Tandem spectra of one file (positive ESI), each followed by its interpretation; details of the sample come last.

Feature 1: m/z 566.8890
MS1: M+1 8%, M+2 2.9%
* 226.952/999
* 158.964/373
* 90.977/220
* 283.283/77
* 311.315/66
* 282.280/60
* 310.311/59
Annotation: Probably not a sample metabolite as such: salt cluster ion, C8O8F12Na5+. Observed at 20.9 min. Collision energy 27.5.

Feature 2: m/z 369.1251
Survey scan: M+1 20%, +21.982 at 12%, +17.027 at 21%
* 327.079/999 "C18H16O4P+ loss of C3H6"
* 164.921/71
* 232.908/58
* 369.126/56 "C21H22O4P+ (precursor)"
* 96.922/40
* 161.133/35
Annotation: [M+H]+ of C21H21O4P; best candidate, uncertain: 2-Isopropylphenyl diphenyl phosphate, CC(C)c1ccccc1OP(=O)(Oc1ccccc1)Oc1ccccc1. Observed at 20.9 min. Collision energy 27.5.
Possible structures for C21H21O4P [M+H]+ (probability): 2-Isopropylphenyl diphenyl phosphate, CC(C)c1ccccc1OP(=O)(Oc1ccccc1)Oc1ccccc1: 55% | diphenyl (4-propan-2-ylphenyl) phosphate, CC(C)c1ccc(OP(=O)(Oc2ccccc2)Oc2ccccc2)cc1: 16% | none of these: 29%

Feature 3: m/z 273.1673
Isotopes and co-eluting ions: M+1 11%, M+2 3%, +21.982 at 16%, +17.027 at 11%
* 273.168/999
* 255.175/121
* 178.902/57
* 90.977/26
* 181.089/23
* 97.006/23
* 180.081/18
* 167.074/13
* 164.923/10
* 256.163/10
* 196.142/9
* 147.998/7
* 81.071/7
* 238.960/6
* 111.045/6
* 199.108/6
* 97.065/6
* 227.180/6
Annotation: The ion is C12H26NaO5+. This ion alone may not settle the call. Observed at 20.9 min. Collision energy 27.5.

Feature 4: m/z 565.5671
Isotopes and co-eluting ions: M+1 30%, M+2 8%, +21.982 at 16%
* 310.311/999 "C20H40NO+"
* 282.280/960 "C18H36NO+"
* 299.306/319 "C18H39N2O+"
* 309.327/276 "C20H41N2+"
* 281.296/261 "C18H37N2+"
* 327.338/240 "C20H43N2O+"
* 97.008/134
* 565.568/42 "C36H73N2O2+ (precursor)"
Annotation: Likely N-[2-(hexadecanoylamino)ethyl]octadecanamide, CCCCCCCCCCCCCCCCCC(=O)NCCNC(=O)CCCCCCCCCCCCCCC or a close isomer (C36H72N2O2, [M+H]+). Observed at 20.9 min. Collision energy 27.5.
Possible structures for C36H72N2O2 [M+H]+ (probability): N-[2-(hexadecanoylamino)ethyl]octadecanamide, CCCCCCCCCCCCCCCCCC(=O)NCCNC(=O)CCCCCCCCCCCCCCC: 73% | none of these: 27%

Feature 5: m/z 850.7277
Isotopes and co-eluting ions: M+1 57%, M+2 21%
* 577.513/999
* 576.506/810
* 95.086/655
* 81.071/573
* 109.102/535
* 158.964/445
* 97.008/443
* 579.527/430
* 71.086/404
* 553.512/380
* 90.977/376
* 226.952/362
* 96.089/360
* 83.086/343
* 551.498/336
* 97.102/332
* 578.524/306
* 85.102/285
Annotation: Fragments with one fitting formula: 109.102 C8H13+, 97.102 C7H13+, 95.086 C7H11+, 83.086 C6H11+. Observed at 20.9 min. Collision energy 27.5.

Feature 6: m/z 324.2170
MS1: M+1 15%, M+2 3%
* 89.060/999
* 97.007/985
* 149.024/950 "C8H5O3+ loss of C10H25NO"
* 145.123/697 "C8H17O2+ loss of C10H13NO2"
* 101.060/520 "C5H9O2+"
* 101.097/498 "C6H13O+"
* 59.050/448 "C3H7O+"
* 57.071/345 "C4H9+"
* 149.118/270 "C7H17O3+ loss of C11H13NO"
* 119.107/218 "C6H15O2+"
* 115.076/193 "C6H11O2+"
* 195.123/180
* 251.185/174
* 73.029/166 "C3H5O2+"
* 187.093/161
* 70.999/156
* 238.725/148
* 64.922/134
Annotation: [M+NH4]+ of C18H26O4; a weak lead is Dipentyl phthalate, CCCCCOC(=O)c1ccccc1C(=O)OCCCCC or something close to it. Observed at 20.9 min. Collision energy 27.5.

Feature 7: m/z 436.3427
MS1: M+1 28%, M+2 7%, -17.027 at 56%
* 149.024/999 "C8H5O3+"
* 232.908/351
* 71.086/343 "C5H11+"
* 167.034/291 "C8H7O4+"
* 57.071/250 "C4H9+"
* 209.081/235 "C11H13O4+"
* 96.922/235
* 164.921/177
* 74.097/142
* 191.071/131 "C11H11O3+"
* 97.009/104
* 97.006/95
* 232.898/81
* 106.951/67
* 102.128/57
* 89.060/55
* 133.086/55
* 90.977/48
Annotation: [M+NH4]+ of C26H42O4; a weak lead is Diisononyl phthalate, CC(C)CCCCCCOC(=O)c1ccccc1C(=O)OCCCCCCC(C)C or something close to it. Observed at 21.0 min. Collision energy 27.5.
Possible structures for C26H42O4 [M+NH4]+ (probability): Diisononyl phthalate, CC(C)CCCCCCOC(=O)c1ccccc1C(=O)OCCCCCCC(C)C: 26% | 3-O-pentadecyl 1-O-propyl benzene-1,3-dicarboxylate, CCCCCCCCCCCCCCCOC(=O)c1cccc(C(=O)OCCC)c1: 3% | Dinonyl phthalate, CCCCCCCCCOC(=O)c1ccccc1C(=O)OCCCCCCCCC: 3% | Octyl decyl phthalate, CCCCCCCCCCOC(=O)c1ccccc1C(=O)OCCCCCCCC: 3% | none of these: 65%

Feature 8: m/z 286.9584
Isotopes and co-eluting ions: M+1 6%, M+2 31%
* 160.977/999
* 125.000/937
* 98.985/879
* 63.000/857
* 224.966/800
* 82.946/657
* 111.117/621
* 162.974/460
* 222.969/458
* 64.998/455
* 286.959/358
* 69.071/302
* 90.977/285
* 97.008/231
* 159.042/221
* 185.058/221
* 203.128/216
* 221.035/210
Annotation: The ion is C6H13Cl3O4P+. The selected precursor is its M+2 isotope peak. Observed at 21.0 min. Collision energy 27.5.

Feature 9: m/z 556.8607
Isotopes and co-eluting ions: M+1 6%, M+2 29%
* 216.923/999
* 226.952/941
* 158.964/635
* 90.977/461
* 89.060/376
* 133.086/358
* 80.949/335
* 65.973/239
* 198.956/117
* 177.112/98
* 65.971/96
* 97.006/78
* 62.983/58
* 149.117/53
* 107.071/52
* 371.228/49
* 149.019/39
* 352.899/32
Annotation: Likely inorganic or metal-containing ion. Observed at 21.0 min. Collision energy 27.5.

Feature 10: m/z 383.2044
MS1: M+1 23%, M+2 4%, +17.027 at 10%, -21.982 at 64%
* 383.205/999 "C18H32NaO7+ (precursor)"
* 327.142/119 "C14H24NaO7+ loss of C4H8"
* 281.136/44 "C13H22NaO5+ loss of C5H10O2"
* 267.121/42 "C12H20NaO5+ loss of C6H12O2"
* 97.008/27
* 97.006/21
* 128.954/17
* 181.084/16 "C8H14NaO3+"
* 123.042/15 "C5H8NaO2+"
* 120.988/15
* 327.078/12
* 85.000/12
* 184.814/12
* 76.984/12
* 348.905/11
* 96.944/11
* 91.055/11 "C7H7+"
* 62.983/11
Annotation: [M+Na]+ of C18H32O7; best candidate, uncertain: Tributyl citrate, CCCCOC(=O)CC(O)(CC(=O)OCCCC)C(=O)OCCCC. Class: Carboxylic acids and derivatives. Observed at 21.0 min. Collision energy 27.5.
Possible structures for C18H32O7 [M+Na]+ (probability): Tributyl citrate, CCCCOC(=O)CC(O)(CC(=O)OCCCC)C(=O)OCCCC: 60% | tris(2-methylpropyl) 2-hydroxypropane-1,2,3-tricarboxylate, CC(C)COC(=O)CC(O)(CC(=O)OCC(C)C)C(=O)OCC(C)C: 7% | none of these: 33%

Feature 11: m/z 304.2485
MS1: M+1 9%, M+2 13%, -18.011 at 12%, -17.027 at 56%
* 111.117/999 "C8H15+ loss of C8H19NO4"
* 69.071/220 "C5H9+"
* 199.170/83 "C12H23O2+ loss of C4H11NO2"
* 82.946/51
* 97.006/39
* 203.128/35
* 113.060/30
Annotation: Likely 2,2,4-Trimethyl-1,3-pentadienol diisobutyrate, CC(C)C(=O)OCC(C)(C)C(OC(=O)C(C)C)C(C)C (C16H30O4, [M+NH4]+). Observed at 21.0 min. Collision energy 27.5.
Possible structures for C16H30O4 [M+NH4]+ (probability): 2,2,4-Trimethyl-1,3-pentadienol diisobutyrate, CC(C)C(=O)OCC(C)(C)C(OC(=O)C(C)C)C(C)C: 87% | (3-butanoyloxy-2,2,4-trimethylpentyl) butanoate, CCCC(=O)OCC(C)(C)C(OC(=O)CCC)C(C)C: 4% | none of these: 9%

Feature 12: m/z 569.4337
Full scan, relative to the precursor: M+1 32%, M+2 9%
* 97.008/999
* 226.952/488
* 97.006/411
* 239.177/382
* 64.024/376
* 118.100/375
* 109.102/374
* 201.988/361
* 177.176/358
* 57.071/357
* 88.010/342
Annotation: The ion is C35H62KO3+. This ion alone may not settle the call. Much of the strong signal is not assigned to this ion. Observed at 21.0 min. Collision energy 27.5.

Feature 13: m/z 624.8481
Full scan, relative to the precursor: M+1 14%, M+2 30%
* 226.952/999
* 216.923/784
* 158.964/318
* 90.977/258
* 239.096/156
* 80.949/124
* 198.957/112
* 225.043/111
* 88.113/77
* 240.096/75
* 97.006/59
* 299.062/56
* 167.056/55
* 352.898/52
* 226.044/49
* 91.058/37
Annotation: Likely inorganic or metal-containing ion. Observed at 21.0 min. Collision energy 27.5.

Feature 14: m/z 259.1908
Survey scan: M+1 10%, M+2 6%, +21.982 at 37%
* 129.055/999 "C6H9O3+ loss of C8H18O"
* 129.019/519
* 111.045/399 "C6H7O2+ loss of C8H20O2"
* 101.060/396 "C5H9O2+ loss of C9H18O2"
* 147.066/352 "C6H11O4+ loss of C8H16"
* 171.102/140 "C9H15O3+ loss of C5H12O"
* 185.118/137 "C10H17O3+ loss of C4H10O"
* 189.112/109 "C9H17O4+ loss of C5H10"
* 57.071/106 "C4H9+"
* 245.175/82 "C13H25O4+ loss of CH2"
* 167.074/75
* 217.159/63
* 97.009/47
* 231.160/43 "C12H23O4+ loss of C2H4"
* 62.983/37
* 97.006/30
Annotation: C14H27O4+; most likely C14H26O4 as [M+H]+. No structure assigned. Class: Fatty Acyls. Observed at 21.1 min. Collision energy 27.5.
Possible structures for C14H26O4 [M+H]+ (probability): Diisobutyl adipate, CC(C)COC(=O)CCCCC(=O)OCC(C)C: 30% | dibutyladipate, CCCCOC(=O)CCCCC(=O)OCCCC: 21% | none of these: 49%

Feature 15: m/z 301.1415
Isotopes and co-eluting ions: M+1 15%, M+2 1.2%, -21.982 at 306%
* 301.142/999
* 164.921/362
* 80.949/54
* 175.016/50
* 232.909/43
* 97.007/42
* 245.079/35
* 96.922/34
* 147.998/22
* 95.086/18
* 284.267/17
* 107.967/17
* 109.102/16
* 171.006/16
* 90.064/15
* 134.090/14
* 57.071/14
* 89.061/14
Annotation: Ion formula probably C16H22NaO4+. A better scan would help confirm this. Observed at 21.1 min. Collision energy 27.5.

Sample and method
Organism or sample type: Homo sapiens
Acquired on: Thermo Q Exactive Orbitrap
Preparation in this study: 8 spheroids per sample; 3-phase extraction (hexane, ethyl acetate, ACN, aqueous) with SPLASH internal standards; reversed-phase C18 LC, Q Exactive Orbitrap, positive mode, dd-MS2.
Time: day 0
Material: Adipocyte spheroids
Extract: hexane phase
Strain: TERT-hWA
Method: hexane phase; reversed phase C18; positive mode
Treatment: adipogenic differentiation cocktail
Study: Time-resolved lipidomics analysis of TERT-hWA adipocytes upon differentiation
